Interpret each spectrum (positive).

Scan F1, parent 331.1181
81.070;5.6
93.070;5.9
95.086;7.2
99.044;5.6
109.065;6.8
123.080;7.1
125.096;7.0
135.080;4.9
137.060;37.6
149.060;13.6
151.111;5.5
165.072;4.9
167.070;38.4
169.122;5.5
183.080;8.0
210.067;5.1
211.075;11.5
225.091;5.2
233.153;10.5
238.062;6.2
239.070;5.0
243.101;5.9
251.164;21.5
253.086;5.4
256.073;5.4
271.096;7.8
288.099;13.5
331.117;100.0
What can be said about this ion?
C18H19O6+; most likely C18H18O6 as [M+H]+. No structure assigned. Elutes at 3.8 min.
Fragment ions: 331.117: precursor; 288.099: C16H16O5+•; 271.096: C16H15O4+ (loss of C2H4O2); 256.073: C15H12O4+•; 253.086: C16H13O3+ (loss of C2H6O3); 243.101: C15H15O3+ (loss of C3H4O3); 239.070: C15H11O3+ (loss of C3H8O3); 238.062: C15H10O3+•; 225.091: C15H13O2+; 211.075: C14H11O2+; 210.067: C14H10O2+•; 183.080: C13H11O+; 167.070: C9H11O3+; 151.111: C10H15O+; 149.060: C9H9O2+; 137.060: C8H9O2+; 109.065: C7H9O+; 99.044: C5H7O2+; 95.086: C7H11+; 93.070: C7H9+; 81.070: C6H9+

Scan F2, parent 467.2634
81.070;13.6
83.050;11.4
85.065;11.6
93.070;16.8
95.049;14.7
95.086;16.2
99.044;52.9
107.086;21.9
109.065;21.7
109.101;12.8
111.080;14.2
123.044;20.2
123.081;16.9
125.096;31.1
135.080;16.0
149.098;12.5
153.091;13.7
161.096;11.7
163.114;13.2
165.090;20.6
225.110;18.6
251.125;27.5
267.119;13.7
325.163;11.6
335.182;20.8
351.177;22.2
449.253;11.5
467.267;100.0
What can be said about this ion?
Mass differences fit H2O to 449.253. By mass alone: 111.080 C7H11O+, 109.101 C8H13+, 109.065 C7H9O+, 107.086 C8H11+, 99.044 C5H7O2+, 95.086 C7H11+, 95.049 C6H7O+, 93.070 C7H9+, 85.065 C5H9O+, 81.070 C6H9+. Formula: undetermined. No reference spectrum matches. Elutes at 3.9 min.

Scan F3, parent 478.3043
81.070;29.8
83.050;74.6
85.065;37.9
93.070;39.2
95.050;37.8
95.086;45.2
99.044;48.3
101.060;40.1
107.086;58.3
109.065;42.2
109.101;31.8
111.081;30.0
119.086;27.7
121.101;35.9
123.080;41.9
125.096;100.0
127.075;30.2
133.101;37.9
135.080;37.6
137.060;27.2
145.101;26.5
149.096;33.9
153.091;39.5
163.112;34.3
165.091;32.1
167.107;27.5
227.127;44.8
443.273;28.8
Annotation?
By mass alone: 163.112 C11H15O+, 145.101 C11H13+, 133.101 C10H13+, 127.075 C7H11O2+, 119.086 C9H11+, 111.081 C7H11O+, 109.101 C8H13+, 109.065 C7H9O+, 107.086 C8H11+, 101.060 C5H9O2+, 99.044 C5H7O2+, 95.086 C7H11+, 95.050 C6H7O+, 93.070 C7H9+, 85.065 C5H9O+, 83.050 C5H7O+, 81.070 C6H9+. Formula: undetermined. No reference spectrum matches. Elutes at 3.9 min.

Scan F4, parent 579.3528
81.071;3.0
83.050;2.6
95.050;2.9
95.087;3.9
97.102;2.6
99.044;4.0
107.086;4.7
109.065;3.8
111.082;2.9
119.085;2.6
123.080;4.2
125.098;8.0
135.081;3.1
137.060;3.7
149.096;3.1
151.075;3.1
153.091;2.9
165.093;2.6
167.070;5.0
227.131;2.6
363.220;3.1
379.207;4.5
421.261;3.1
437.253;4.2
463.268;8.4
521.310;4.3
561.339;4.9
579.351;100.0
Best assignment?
Ion formula probably C32H51O9+. This scan alone may not settle the call. Elutes at 4.0 min.
Fragment ions: 579.351: precursor; 521.310: C29H45O8+ (loss of C3H6O); 463.268: C26H39O7+; 437.253: C24H37O7+; 167.070: C9H11O3+; 153.091: C9H13O2+; 151.075: C9H11O2+; 137.060: C8H9O2+; 119.085: C9H11+; 109.065: C7H9O+; 107.086: C8H11+; 99.044: C5H7O2+; 97.102: C7H13+; 95.050: C6H7O+; 81.071: C6H9+

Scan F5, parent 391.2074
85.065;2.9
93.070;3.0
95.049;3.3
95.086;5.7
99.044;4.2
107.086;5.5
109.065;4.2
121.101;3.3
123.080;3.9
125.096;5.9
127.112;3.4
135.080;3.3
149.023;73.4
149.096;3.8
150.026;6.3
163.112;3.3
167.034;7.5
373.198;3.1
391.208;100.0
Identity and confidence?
By mass alone: 109.065 C7H9O+, 107.086 C8H11+, 99.044 C5H7O2+, 95.086 C7H11+. Formula: undetermined. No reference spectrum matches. Elutes at 3.8 min.

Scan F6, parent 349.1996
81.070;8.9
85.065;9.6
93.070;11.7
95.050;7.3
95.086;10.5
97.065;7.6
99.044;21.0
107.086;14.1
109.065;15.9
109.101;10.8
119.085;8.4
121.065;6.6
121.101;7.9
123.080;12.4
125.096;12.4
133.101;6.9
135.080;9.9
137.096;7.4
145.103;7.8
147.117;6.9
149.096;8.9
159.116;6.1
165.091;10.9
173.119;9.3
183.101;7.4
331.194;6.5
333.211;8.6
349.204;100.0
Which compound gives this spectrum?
By mass alone: 159.116 C12H15+, 147.117 C11H15+, 137.096 C9H13O+, 133.101 C10H13+, 121.065 C8H9O+, 119.085 C9H11+, 109.101 C8H13+, 109.065 C7H9O+, 107.086 C8H11+, 99.044 C5H7O2+, 97.065 C6H9O+, 95.086 C7H11+, 95.050 C6H7O+, 93.070 C7H9+, 85.065 C5H9O+, 81.070 C6H9+. Candidate ion formulas, none certain: C20H29O5+ 0.35. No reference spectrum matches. Elutes at 3.9 min.

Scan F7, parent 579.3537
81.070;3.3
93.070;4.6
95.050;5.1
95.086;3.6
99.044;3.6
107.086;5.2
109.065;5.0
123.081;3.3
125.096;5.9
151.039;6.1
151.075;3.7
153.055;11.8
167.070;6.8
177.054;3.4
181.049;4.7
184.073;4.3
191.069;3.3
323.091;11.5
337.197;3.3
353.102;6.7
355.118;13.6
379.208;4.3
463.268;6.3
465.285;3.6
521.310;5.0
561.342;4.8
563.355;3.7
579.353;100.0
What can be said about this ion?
Mass differences fit H2O to 561.342. By mass alone: 153.055 C8H9O3+, 109.065 C7H9O+, 107.086 C8H11+, 99.044 C5H7O2+, 95.086 C7H11+, 95.050 C6H7O+, 93.070 C7H9+, 81.070 C6H9+. Candidate ion formulas, none certain: C33H47N4O5+ 0.21. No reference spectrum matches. Elutes at 3.7 min.

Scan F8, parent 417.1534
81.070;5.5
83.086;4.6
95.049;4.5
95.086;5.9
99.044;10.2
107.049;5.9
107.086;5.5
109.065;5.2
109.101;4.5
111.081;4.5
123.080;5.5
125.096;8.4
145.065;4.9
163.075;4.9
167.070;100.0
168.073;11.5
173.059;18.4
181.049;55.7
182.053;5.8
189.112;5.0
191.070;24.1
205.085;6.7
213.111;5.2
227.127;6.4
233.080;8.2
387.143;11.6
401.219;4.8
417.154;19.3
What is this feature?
Ion formula probably C22H25O8+. This scan alone may not settle the call. Elutes at 3.9 min.
Fragment ions: 417.154: precursor; 387.143: C21H23O7+ (loss of CH2O); 233.080: C13H13O4+; 227.127: C12H19O4+; 213.111: C11H17O4+; 205.085: C12H13O3+; 191.070: C11H11O3+; 189.112: C9H17O4+; 181.049: C9H9O4+; 173.059: C11H9O2+; 167.070: C9H11O3+; 163.075: C10H11O2+; 145.065: C10H9O+; 111.081: C7H11O+; 109.101: C8H13+; 109.065: C7H9O+; 107.086: C8H11+; 107.049: C7H7O+; 99.044: C5H7O2+; 95.086: C7H11+; 95.049: C6H7O+; 83.086: C6H11+; 81.070: C6H9+

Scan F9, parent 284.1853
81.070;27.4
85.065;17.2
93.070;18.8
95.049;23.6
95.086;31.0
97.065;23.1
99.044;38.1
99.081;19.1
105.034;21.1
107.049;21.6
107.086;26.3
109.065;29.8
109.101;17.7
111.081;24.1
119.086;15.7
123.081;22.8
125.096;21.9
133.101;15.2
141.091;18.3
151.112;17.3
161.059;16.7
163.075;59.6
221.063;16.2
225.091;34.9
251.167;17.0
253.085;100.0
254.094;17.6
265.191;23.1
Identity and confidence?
C15H26NO4+; most likely C15H22O4 as [M+NH4]+. No structure assigned. Elutes at 3.7 min.
Fragment ions: 151.112: C10H15O+; 141.091: C8H13O2+; 133.101: C10H13+; 119.086: C9H11+; 111.081: C7H11O+; 109.101: C8H13+; 109.065: C7H9O+; 107.086: C8H11+; 107.049: C7H7O+; 105.034: C7H5O+; 99.081: C6H11O+; 99.044: C5H7O2+; 97.065: C6H9O+; 95.086: C7H11+; 95.049: C6H7O+; 93.070: C7H9+; 85.065: C5H9O+; 81.070: C6H9+

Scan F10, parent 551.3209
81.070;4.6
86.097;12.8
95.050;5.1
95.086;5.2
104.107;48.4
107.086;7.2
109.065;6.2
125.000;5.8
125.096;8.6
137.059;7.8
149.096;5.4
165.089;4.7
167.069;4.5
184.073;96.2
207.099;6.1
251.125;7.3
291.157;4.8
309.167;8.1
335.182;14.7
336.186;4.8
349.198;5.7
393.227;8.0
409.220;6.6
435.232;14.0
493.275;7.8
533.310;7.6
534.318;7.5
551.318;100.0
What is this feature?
By mass alone: 109.065 C7H9O+, 107.086 C8H11+, 104.107 C5H14NO+, 95.086 C7H11+, 95.050 C6H7O+, 86.097 C5H12N+. Possible markers: 104.107 (choline). Formula: undetermined. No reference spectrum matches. Elutes at 3.9 min.

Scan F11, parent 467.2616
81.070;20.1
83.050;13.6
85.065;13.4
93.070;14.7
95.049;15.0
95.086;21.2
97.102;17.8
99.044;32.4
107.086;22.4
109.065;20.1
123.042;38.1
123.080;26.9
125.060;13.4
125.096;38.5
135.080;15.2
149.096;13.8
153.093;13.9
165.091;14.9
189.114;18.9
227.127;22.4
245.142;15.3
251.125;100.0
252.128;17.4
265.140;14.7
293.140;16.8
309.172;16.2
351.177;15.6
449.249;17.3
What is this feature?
By mass alone: 125.060 C7H9O2+, 109.065 C7H9O+, 107.086 C8H11+, 99.044 C5H7O2+, 97.102 C7H13+, 95.086 C7H11+, 95.049 C6H7O+, 93.070 C7H9+, 85.065 C5H9O+, 83.050 C5H7O+, 81.070 C6H9+. Formula: undetermined. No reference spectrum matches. Elutes at 3.8 min.

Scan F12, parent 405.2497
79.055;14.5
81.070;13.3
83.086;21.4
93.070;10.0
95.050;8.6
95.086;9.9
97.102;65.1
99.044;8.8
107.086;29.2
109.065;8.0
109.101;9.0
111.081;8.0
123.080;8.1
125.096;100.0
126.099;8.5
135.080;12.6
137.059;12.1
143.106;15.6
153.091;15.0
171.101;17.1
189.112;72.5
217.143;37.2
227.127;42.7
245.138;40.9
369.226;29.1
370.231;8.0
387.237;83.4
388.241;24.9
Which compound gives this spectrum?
Ion formula probably C20H37O8+. Elutes at 3.9 min.
Fragment ions: 387.237: C20H35O7+ (loss of H2O); 369.226: C20H33O6+ (loss of 2 H2O); 245.138: C12H21O5+; 227.127: C12H19O4+; 217.143: C11H21O4+; 189.112: C9H17O4+; 171.101: C9H15O3+; 153.091: C9H13O2+; 143.106: C8H15O2+; 137.059: C8H9O2+; 111.081: C7H11O+; 109.101: C8H13+; 109.065: C7H9O+; 107.086: C8H11+; 99.044: C5H7O2+; 97.102: C7H13+; 95.086: C7H11+; 95.050: C6H7O+; 93.070: C7H9+; 83.086: C6H11+; 81.070: C6H9+; 79.055: C6H7+

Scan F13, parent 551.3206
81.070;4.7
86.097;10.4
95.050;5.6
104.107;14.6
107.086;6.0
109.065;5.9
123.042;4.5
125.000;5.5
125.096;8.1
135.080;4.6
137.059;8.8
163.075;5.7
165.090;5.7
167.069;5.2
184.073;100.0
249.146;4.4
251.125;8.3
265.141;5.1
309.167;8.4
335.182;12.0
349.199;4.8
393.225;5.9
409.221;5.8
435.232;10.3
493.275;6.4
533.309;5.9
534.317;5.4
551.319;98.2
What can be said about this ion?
By mass alone: 109.065 C7H9O+, 107.086 C8H11+, 104.107 C5H14NO+, 95.050 C6H7O+, 86.097 C5H12N+. Formula: undetermined. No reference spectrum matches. Elutes at 3.8 min.

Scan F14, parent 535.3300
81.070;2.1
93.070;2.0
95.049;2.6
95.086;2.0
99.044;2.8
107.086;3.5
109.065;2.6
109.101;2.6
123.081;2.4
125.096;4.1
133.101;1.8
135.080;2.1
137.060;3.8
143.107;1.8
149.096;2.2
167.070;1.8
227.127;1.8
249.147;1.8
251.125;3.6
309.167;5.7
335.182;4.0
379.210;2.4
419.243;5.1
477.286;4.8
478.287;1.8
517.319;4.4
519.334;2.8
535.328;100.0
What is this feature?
Mass differences fit H2O to 517.319. By mass alone: 143.107 C8H15O2+, 133.101 C10H13+, 109.101 C8H13+, 109.065 C7H9O+, 107.086 C8H11+, 99.044 C5H7O2+, 95.086 C7H11+, 95.049 C6H7O+, 93.070 C7H9+, 81.070 C6H9+. Formula: undetermined. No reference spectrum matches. Elutes at 3.9 min.

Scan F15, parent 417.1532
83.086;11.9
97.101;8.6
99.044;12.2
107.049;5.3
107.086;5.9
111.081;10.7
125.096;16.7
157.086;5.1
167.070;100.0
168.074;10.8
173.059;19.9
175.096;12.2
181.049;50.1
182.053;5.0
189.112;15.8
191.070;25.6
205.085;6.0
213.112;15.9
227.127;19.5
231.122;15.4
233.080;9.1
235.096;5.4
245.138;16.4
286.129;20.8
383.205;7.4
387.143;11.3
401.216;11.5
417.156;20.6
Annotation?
Ion formula probably C22H25O8+. This scan alone may not settle the call. Elutes at 3.7 min.
Fragment ions: 417.156: precursor; 387.143: C21H23O7+ (loss of CH2O); 235.096: C13H15O4+; 233.080: C13H13O4+; 231.122: C11H19O5+; 227.127: C12H19O4+; 213.112: C11H17O4+; 205.085: C12H13O3+; 191.070: C11H11O3+; 189.112: C9H17O4+; 181.049: C9H9O4+; 175.096: C8H15O4+; 173.059: C11H9O2+; 167.070: C9H11O3+; 157.086: C8H13O3+; 111.081: C7H11O+; 107.086: C8H11+; 107.049: C7H7O+; 99.044: C5H7O2+; 97.101: C7H13+; 83.086: C6H11+

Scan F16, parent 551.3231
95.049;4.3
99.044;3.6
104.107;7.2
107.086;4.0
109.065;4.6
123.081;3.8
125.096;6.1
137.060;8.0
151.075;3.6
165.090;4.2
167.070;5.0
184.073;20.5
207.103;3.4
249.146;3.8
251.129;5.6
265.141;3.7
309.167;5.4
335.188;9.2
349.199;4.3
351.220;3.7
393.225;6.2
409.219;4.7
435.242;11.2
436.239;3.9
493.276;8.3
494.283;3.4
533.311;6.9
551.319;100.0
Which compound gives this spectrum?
By mass alone: 109.065 C7H9O+, 107.086 C8H11+, 104.107 C5H14NO+, 99.044 C5H7O2+, 95.049 C6H7O+. Possible markers: 104.107 (choline). Formula: undetermined. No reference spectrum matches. Elutes at 3.8 min.

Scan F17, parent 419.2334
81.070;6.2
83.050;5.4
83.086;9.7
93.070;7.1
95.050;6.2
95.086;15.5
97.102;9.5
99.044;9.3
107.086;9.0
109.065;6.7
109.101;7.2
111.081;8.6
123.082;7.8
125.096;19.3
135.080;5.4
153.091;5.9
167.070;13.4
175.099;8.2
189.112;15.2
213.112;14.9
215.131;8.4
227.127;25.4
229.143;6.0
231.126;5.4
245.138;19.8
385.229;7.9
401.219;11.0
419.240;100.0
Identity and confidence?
By mass alone: 111.081 C7H11O+, 109.101 C8H13+, 109.065 C7H9O+, 107.086 C8H11+, 99.044 C5H7O2+, 97.102 C7H13+, 95.086 C7H11+, 95.050 C6H7O+, 93.070 C7H9+, 83.086 C6H11+, 83.050 C5H7O+, 81.070 C6H9+. Formula: undetermined. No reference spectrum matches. Elutes at 3.9 min.

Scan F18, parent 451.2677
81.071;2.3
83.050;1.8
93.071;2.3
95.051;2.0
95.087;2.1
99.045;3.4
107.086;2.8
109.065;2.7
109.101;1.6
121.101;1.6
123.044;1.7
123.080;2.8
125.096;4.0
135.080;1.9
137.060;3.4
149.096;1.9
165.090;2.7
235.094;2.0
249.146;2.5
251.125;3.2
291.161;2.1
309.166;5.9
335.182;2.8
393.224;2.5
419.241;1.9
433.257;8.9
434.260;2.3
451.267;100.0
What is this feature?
Mass differences fit H2O to 433.257, CH4O to 419.241. By mass alone: 123.044 C7H7O2+, 109.101 C8H13+, 109.065 C7H9O+, 107.086 C8H11+, 83.050 C5H7O+. Formula: undetermined. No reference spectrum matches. Elutes at 3.9 min.

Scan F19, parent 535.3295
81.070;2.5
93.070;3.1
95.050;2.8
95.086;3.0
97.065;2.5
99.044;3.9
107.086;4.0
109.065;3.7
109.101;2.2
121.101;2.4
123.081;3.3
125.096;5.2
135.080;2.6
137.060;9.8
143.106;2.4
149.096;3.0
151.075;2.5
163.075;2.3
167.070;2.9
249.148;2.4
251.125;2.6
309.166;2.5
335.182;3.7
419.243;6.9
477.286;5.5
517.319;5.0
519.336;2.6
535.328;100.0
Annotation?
Mass differences fit H2O to 517.319. By mass alone: 109.101 C8H13+, 109.065 C7H9O+, 107.086 C8H11+, 99.044 C5H7O2+, 97.065 C6H9O+, 95.086 C7H11+, 95.050 C6H7O+, 93.070 C7H9+, 81.070 C6H9+. Formula: undetermined. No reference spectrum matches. Elutes at 3.8 min.

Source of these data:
Source given for the study: drinking fountain
Mass spectrometer: Q Exactive
Preparation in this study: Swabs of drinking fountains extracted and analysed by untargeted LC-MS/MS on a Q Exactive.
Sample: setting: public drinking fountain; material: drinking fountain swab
Dataset: Wide MS Course Human Habitat Group 5
Keywords: Metabolomics, Meta-metabolimcs
